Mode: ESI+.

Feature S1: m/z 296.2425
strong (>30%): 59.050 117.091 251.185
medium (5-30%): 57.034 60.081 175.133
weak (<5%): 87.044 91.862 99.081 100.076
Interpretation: Tentative composition C14H34NO5+. Confidence 0.71. It comes off at 834 s. CE 35.
Ranked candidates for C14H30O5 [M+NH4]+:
  0.27 CCOCC(C)OCC(C)OCC(C)OCC(C)O
  0.08 2-[2-[2-(2-ethoxypropoxy)propoxy]propoxy]propan-1-ol, CCOC(C)COC(C)COC(C)COC(C)CO
  0.03 CCOCCCOCCCOCCCOCCCO (in silico)
  0.62 something else
Fragment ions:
  m/z 57.034 C3H5O+
  m/z 59.050 C3H7O+
  m/z 87.044 C4H7O2+
  m/z 99.081 C6H11O+
  m/z 117.091 C6H13O2+
  m/z 251.185 C12H27O5+ loss of C2H7N

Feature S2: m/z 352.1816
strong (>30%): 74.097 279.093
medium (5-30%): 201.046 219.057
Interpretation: Formula candidates: C21H23FN3O+, score 0.70. Top candidate: [M+H]+ of C21H22FN3O. Under C21H23FN3O+: fragment formulas: 279.093 C17H12FN2O+, 201.046 C11H6FN2O+, 74.097 C4H12N+. It comes off at 836 s. CE 35.

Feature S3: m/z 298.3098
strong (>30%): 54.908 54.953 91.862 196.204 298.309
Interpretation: Tentative composition C19H40NO+. This scan alone may not settle the call. Much of the strong signal is not assigned to this ion. It comes off at 849 s. CE 35.

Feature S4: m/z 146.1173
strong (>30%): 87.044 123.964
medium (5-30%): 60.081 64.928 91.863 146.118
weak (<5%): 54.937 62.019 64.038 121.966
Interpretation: Tentative composition C7H16NO2+. This scan alone may not settle the call. Confidence 0.88. It comes off at 849 s. CE 35.
Fragment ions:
  m/z 60.081 C3H10N+ loss of C4H6O2
  m/z 87.044 C4H7O2+ loss of C3H9N
  m/z 146.118 C7H16NO2+ (precursor)

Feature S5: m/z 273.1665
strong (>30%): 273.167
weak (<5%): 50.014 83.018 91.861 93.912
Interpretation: Ion formula C12H26NaO5+; adduct and structure open. Another ion of the same compound would help confirm this. It comes off at 853 s. CE 35.

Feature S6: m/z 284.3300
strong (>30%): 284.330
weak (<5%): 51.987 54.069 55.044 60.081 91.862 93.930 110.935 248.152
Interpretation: Ion formula C19H42N+; adduct and structure open. This scan alone may not settle the call. It comes off at 860 s. CE 35.

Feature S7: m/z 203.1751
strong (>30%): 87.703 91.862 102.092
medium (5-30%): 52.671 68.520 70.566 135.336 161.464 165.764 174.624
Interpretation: Tentative composition C10H23N2O2+. Much of the strong signal is not assigned to this ion. It comes off at 881 s. CE 35.

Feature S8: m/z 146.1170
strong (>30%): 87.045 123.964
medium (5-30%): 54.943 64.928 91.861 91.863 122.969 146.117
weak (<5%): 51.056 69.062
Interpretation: Tentatively Acetylcholine, CC(=O)OCC[N+](C)(C)C (C7H16NO2, [M]+). Confidence 0.68. It comes off at 885 s. CE 35.
Ranked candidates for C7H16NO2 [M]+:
  0.68 Acetylcholine, CC(=O)OCC[N+](C)(C)C
  0.32 something else
Fragment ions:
  m/z 87.045 C4H7O2+ loss of C3H9N
  m/z 146.117 C7H16NO2+ (precursor)

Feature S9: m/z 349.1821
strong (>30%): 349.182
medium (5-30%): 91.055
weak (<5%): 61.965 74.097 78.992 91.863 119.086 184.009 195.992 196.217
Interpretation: Fragments with one fitting formula: 119.086 C9H11+, 91.055 C7H7+, 74.097 C4H12N+. It comes off at 890 s. CE 35.

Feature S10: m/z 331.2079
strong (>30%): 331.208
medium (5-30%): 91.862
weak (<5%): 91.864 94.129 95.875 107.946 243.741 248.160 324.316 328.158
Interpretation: Tentative composition C15H32NaO6+. Another ion of the same compound would help confirm this. It comes off at 890 s. CE 35.

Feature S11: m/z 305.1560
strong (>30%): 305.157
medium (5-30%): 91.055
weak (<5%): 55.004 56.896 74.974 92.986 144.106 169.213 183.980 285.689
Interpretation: Tentative composition C12H26NaO7+. Another ion of the same compound would help confirm this. It comes off at 891 s. CE 35.

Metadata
Instrument: Thermo Q Exactive Orbitrap
This injection: run type: pooled QC; material: Eye tissue; chromatography: HILIC; Thermo Accucore Amide HILIC (150 x 2.1mm, 2.6um)
Project: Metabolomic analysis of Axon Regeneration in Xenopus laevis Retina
